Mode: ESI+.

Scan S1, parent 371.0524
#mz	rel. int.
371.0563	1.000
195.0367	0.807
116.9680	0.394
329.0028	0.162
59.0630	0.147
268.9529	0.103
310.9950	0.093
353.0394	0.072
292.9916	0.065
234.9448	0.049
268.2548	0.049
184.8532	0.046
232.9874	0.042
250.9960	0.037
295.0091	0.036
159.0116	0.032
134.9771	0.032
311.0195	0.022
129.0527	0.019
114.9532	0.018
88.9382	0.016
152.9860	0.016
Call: Reads as metal adduct ion. Retention time: 9.7 min.

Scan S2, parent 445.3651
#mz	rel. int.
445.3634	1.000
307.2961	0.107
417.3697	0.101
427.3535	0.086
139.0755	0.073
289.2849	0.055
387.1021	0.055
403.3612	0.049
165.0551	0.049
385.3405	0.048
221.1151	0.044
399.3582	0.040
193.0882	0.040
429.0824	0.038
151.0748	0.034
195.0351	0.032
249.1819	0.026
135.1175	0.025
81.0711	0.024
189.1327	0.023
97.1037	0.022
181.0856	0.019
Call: By mass alone: 135.1175 C10H15+, 81.0711 C6H9+. Retention time: 9.7 min.

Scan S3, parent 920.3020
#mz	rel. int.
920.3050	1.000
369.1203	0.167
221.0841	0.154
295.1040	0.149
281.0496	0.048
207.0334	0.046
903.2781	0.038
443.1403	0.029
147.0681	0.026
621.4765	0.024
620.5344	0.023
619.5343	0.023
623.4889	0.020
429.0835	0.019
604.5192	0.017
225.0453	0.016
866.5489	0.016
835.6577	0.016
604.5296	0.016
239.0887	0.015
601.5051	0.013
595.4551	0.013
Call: Reads as siloxane background ion. Retention time: 9.7 min.

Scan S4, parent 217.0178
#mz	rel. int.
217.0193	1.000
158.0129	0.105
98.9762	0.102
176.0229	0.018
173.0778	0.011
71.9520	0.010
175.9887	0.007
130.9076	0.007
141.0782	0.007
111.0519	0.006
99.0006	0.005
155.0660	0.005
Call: Reads as iron adduct ion (FeC10H11NO+). Retention time: 9.8 min.

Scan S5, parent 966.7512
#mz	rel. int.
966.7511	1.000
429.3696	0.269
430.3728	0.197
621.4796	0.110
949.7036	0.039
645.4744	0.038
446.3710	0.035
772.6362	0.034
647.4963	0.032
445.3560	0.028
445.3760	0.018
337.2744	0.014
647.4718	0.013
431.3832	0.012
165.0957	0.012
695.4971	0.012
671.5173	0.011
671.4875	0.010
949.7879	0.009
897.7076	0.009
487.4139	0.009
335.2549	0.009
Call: Ion formula probably C63H100NO6+. Retention time: 9.8 min.

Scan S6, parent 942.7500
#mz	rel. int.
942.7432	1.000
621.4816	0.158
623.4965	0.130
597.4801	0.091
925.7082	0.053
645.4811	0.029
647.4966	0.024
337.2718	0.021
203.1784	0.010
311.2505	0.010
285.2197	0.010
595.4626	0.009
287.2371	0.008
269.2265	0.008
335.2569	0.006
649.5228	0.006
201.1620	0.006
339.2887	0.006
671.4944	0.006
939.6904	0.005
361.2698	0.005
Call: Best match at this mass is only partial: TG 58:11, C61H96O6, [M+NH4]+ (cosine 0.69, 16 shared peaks). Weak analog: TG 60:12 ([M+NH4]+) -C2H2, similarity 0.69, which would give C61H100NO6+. Retention time: 9.8 min.

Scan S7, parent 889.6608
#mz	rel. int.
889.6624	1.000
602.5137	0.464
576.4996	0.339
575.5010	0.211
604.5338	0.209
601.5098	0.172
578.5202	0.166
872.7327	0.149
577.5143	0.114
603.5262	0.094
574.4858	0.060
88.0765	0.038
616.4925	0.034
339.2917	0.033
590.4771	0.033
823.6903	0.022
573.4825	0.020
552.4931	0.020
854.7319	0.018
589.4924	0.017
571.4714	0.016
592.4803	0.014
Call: Ion formula probably C55H94KO6+. This ion alone may not settle the call. Retention time: 9.9 min.
Peak formulas, by exact mass: m/z 339.2917 C21H39O3+; m/z 573.4825 C39H66K+; m/z 577.5143 C39H70K+; m/z 601.5098 C41H70K+; m/z 603.5262 C41H72K+; m/z 889.6624 C55H94KO6+ (precursor)

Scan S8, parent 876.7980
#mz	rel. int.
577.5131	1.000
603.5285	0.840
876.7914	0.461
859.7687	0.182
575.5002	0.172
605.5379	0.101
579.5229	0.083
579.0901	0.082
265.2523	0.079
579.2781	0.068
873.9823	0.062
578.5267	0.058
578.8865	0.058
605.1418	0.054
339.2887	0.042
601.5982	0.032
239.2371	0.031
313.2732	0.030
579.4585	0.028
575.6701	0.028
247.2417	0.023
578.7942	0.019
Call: Ion formula C55H106NO6+; adduct and structure open. Retention time: 10.6 min.

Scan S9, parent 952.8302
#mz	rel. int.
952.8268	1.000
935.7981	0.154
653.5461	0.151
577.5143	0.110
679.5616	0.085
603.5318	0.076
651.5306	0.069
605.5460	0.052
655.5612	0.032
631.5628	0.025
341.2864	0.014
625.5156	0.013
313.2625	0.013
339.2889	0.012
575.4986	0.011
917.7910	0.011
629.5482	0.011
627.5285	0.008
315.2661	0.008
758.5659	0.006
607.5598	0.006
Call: Ion formula C61H110NO6+; adduct and structure open. Retention time: 10.6 min.

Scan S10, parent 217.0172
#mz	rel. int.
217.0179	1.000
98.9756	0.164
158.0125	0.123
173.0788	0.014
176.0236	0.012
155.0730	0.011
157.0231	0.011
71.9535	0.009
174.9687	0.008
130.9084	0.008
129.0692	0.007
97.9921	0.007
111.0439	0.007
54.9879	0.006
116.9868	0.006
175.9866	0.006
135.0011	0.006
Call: Reads as iron adduct ion (FeC10H11NO+). Retention time: 11.0 min.

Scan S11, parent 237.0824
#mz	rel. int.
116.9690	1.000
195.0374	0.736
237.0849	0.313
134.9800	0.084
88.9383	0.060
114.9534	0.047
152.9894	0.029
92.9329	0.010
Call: Reads as calcium adduct ion (CaC8H21O3S+). Retention time: 11.1 min.

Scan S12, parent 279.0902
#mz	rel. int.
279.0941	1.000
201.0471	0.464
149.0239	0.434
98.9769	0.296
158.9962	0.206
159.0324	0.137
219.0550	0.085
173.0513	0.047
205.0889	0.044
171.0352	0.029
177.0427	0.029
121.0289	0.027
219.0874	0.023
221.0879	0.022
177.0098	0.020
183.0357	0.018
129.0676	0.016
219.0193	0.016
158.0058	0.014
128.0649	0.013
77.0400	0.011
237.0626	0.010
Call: Triphenylphosphine oxide, O=P(c1ccccc1)(c1ccccc1)c1ccccc1 or a close isomer (C18H15OP, [M+H]+). Retention time: 11.1 min.

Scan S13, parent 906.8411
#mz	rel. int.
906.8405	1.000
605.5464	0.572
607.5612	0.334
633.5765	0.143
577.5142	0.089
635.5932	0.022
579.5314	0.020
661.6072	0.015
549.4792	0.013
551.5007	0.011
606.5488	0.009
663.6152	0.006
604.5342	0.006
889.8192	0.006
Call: Ion formula probably C57H110NO6+. What was isolated is the M+2 isotope of that ion. Retention time: 11.1 min.

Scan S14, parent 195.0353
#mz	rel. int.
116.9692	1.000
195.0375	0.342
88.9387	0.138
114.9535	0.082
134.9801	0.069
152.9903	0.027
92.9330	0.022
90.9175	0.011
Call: Reads as inorganic or metal-containing ion. Retention time: 11.2 min.

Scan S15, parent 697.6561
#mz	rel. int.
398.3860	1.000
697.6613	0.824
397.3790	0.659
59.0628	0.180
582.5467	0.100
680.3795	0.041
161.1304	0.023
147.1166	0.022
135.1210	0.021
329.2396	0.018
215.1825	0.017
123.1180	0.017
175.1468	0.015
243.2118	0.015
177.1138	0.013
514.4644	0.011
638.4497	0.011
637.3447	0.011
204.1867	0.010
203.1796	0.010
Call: Tentative formulas, best first: C46H85N2O2+ (score 0.70, explains 66%). Retention time: 11.2 min.

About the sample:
Organism: Homo sapiens
Method: positive mode QTOF
Clinical group: bipolar disorder (type I)
Material: fasted plasma
Project: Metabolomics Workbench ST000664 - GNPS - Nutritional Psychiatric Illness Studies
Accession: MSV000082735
